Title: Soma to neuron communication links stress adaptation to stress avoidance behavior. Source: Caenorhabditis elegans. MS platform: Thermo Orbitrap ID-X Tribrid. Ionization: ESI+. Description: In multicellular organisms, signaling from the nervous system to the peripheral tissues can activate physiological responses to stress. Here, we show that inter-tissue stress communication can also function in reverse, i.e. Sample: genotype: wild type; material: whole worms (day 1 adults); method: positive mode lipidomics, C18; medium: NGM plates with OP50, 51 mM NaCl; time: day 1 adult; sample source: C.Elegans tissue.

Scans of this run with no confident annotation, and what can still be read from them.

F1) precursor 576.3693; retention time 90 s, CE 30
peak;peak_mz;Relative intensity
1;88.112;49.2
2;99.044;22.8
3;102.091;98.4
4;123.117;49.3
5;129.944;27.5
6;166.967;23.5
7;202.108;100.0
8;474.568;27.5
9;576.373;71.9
Fragments with one fitting formula: 123.117 C9H15+, 102.091 C5H12NO+, 99.044 C5H7O2+, 88.112 C5H14N+. The spectrum may be mixed.

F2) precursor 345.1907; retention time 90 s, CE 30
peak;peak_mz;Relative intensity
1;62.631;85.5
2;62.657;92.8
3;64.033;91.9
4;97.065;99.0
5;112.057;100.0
Tentative composition C17H29O7+. This ion alone may not settle the call. Some main peaks are unassigned, so the spectrum may be mixed. The spectrum may be mixed.

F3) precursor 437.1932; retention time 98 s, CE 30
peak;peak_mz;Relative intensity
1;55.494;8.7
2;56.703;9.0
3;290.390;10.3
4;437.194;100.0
Tentative composition C24H30NaO6+. A better scan would help confirm this. The spectrum may be mixed.

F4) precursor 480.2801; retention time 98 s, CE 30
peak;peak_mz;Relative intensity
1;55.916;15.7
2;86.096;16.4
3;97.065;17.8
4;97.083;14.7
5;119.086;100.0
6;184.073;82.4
Fragments with one fitting formula: 119.086 C9H11+, 97.065 C6H9O+, 86.096 C5H12N+. The spectrum may be mixed.

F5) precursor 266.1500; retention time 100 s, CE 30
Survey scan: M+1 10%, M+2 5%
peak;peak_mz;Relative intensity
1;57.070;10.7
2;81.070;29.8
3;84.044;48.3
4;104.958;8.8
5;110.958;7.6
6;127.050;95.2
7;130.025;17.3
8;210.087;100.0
Likely formula C13H19N3O3 ([M+H]+, ion C13H20N3O3+).
Candidates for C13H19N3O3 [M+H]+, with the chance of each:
  C=CCn1c(=O)n(CC=C)c(=O)n(C(C)(C)C)c1=O (in silico), p=10%
  1-butyl-3,5-bis(prop-2-enyl)-1,3,5-triazinane-2,4,6-trione, C=CCn1c(=O)n(CC=C)c(=O)n(CCCC)c1=O, p=4%
  none of these, p=86%
Fragment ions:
  210.087 C9H12N3O3+ (C4H8 lost)
  130.025 C3H4N3O3+ (C10H16 lost)
  127.050 C5H7N2O2+ (C8H13NO lost)
  84.044 C4H6NO+ (C9H14N2O2 lost)
  81.070 C6H9+ (C7H11N3O3 lost)
  57.070 C4H9+

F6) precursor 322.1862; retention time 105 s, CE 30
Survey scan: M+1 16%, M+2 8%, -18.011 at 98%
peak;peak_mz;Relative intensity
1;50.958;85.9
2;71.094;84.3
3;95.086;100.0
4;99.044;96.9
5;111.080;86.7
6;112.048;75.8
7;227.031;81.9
Tentative composition C14H28NO7+. This ion alone may not settle the call. Some main peaks are unassigned, so the spectrum may be mixed.

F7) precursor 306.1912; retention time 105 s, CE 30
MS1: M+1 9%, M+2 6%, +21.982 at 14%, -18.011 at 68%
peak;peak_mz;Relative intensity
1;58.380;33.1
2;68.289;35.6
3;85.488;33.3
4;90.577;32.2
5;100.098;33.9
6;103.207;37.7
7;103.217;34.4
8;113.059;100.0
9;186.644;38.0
Tentative composition C14H28NO6+. A better scan would help confirm this. Some main peaks are unassigned, so the spectrum may be mixed.

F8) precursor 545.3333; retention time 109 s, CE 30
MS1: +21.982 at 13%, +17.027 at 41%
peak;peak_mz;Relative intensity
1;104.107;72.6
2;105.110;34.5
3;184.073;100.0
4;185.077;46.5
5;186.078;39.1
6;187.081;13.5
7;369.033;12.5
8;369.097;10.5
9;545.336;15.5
Candidate ion formulas, none certain: C29H45N4O6+ (66% of fragment height). Fragments with one fitting formula: 104.107 C5H14NO+. Possible markers: 104.107 (choline).

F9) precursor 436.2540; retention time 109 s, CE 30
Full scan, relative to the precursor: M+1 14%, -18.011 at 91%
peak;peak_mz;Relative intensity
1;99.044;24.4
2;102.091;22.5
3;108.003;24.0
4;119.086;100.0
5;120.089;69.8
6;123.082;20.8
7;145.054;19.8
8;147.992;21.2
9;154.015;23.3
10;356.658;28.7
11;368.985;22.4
Fragments with one fitting formula: 119.086 C9H11+, 102.091 C5H12NO+, 99.044 C5H7O2+.

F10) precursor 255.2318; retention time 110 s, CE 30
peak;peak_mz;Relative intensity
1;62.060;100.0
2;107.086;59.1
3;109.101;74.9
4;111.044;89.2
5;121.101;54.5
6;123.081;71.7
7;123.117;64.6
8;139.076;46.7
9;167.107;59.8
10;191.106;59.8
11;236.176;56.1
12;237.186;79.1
Tentative composition C16H31O2+. The spectrum may be mixed.

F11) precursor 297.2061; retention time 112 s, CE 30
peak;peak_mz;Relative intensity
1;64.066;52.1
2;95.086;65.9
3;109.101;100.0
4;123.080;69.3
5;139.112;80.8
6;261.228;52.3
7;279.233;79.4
Tentative composition C17H29O4+. A better scan would help confirm this. The spectrum may be mixed.
Fragment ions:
  139.112 C9H15O+ (C8H14O3 lost)
  123.080 C8H11O+ (C9H18O3 lost)
  109.101 C8H13+ (C9H16O4 lost)
  95.086 C7H11+

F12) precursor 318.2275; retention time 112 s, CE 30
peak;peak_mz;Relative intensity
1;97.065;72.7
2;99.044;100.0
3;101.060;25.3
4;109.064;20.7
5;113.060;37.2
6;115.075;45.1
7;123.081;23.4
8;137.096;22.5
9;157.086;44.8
Tentative composition C16H32NO5+. The spectrum may be mixed.
Fragment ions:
  157.086 C8H13O3+ (C8H19NO2 lost)
  137.096 C9H13O+ (C7H19NO4 lost)
  123.081 C8H11O+ (C8H21NO4 lost)
  115.075 C6H11O2+
  113.060 C6H9O2+
  109.064 C7H9O+
  101.060 C5H9O2+
  99.044 C5H7O2+
  97.065 C6H9O+

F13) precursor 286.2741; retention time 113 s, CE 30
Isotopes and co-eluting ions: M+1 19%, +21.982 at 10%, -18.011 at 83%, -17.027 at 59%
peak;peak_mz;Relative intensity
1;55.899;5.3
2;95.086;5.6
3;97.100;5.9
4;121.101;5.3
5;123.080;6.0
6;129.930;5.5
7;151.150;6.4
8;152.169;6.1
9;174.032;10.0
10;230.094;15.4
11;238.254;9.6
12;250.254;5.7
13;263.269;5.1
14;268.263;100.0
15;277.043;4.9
Likely formula C17H35NO2 ([M+H]+, ion C17H36NO2+). A better scan would help confirm this.
Fragment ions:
  268.263 C17H34NO+ (H2O lost)
  123.080 C8H11O+ (C9H25NO lost)
  121.101 C9H13+ (C8H23NO2 lost)
  97.100 C7H13+ (C10H23NO2 lost)
  95.086 C7H11+ (C10H25NO2 lost)

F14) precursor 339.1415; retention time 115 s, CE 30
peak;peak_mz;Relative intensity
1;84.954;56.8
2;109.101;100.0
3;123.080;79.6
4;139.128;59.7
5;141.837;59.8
Tentative composition C15H24NaO7+. This ion alone may not settle the call. The spectrum may be mixed.
Fragment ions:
  123.080 C8H11O+
  109.101 C8H13+

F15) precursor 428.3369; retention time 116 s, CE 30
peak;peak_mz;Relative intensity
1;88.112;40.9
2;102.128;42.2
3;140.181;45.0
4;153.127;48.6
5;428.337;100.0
Tentative composition C24H46NO5+. This ion alone may not settle the call. The spectrum may be mixed.
Fragment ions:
  428.337 C24H46NO5+ precursor
  153.127 C10H17O+
  102.128 C6H16N+
  88.112 C5H14N+
